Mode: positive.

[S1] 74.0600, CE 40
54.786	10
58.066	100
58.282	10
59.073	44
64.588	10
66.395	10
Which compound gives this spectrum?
Ion formula C3H8NO+; adduct and structure open. Retention 10.6 min.

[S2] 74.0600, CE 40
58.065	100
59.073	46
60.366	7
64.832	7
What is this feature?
Ion formula C3H8NO+; adduct and structure open. Retention 10.8 min.

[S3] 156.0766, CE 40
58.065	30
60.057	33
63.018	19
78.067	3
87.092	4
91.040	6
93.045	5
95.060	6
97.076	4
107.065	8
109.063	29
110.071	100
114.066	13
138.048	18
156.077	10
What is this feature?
Likely histidine, NC(Cc1c[nH]cn1)C(=O)O (C6H9N3O2, [M+H]+). The spectrum may be mixed. Retention 10.6 min.
Chance of each structure for C6H9N3O2 [M+H]+: 0.83 histidine, NC(Cc1c[nH]cn1)C(=O)O; 0.17 other
Peak formulas, by exact mass: 58.065 C3H8N+ loss of C3H2N2O2; 93.045 C5H5N2+ loss of CH5NO2; 95.060 C5H7N2+ loss of CH3NO2; 97.076 C5H9N2+ loss of CHNO2; 109.063 C5H7N3+•; 110.071 C5H8N3+ histidine immonium; 114.066 C4H8N3O+ loss of C2H2O; 156.077 precursor

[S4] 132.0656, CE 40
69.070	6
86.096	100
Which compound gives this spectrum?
Ion formula C5H10NO3+; adduct and structure open. This scan alone may not settle the call. Some main peaks are unassigned, so the spectrum may be mixed. The spectrum may be mixed. Retention 10.6 min.

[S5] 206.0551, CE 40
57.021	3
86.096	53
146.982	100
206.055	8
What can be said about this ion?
Tentatively Phosphocholine, C[N+](C)(C)CCOP(=O)([O-])O (C5H14NO4P, [M+Na]+). Class: Organic phosphonic acids and derivatives. Retention 10.7 min.
Chance of each structure for C5H14NO4P [M+Na]+: 0.57 Phosphocholine, C[N+](C)(C)CCOP(=O)([O-])O; 0.43 other
Peak formulas, by exact mass: 86.096 C5H12N+; 146.982 C2H5NaO4P+ loss of C3H9N; 206.055 precursor

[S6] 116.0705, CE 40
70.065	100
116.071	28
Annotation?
[M+H]+ of C5H9NO2: Proline, O=C(O)C1CCCN1. This scan alone may not settle the call. Retention 10.6 min.
Chance of each structure for C5H9NO2 [M+H]+: 0.90 Proline, O=C(O)C1CCCN1; 0.10 other
Peak formulas, by exact mass: 70.065 C4H8N+ pyrrolinium (proline/pyrrolidine immonium); 116.071 precursor

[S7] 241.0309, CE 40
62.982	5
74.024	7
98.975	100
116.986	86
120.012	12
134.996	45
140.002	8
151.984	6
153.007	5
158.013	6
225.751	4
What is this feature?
[M+H]+ of C6H12N2O4S2: Cystine, NC(CSSCC(N)C(=O)O)C(=O)O. Some main peaks are unassigned, so the spectrum may be mixed. The spectrum may be mixed. Retention 10.5 min.

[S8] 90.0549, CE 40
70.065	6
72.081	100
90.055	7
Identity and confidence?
Ion formula C3H8NO2+; adduct and structure open. Some main peaks are unassigned, so the spectrum may be mixed. Retention 10.8 min.

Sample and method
Organism: Mus musculus
Acquired on: Thermo Q Exactive Orbitrap
Sample metadata: genotype: control (Arg1fl/fl); material: tumor interstitial fluid (pancreatic ductal adenocarcinoma); chromatography: HILIC; XBridge Amide (100 x 4.6mm,3.5um)
Study: HPLC-MS-MS analysis amino acid levels in PDAC IF samples upon arginase inhibition
Repository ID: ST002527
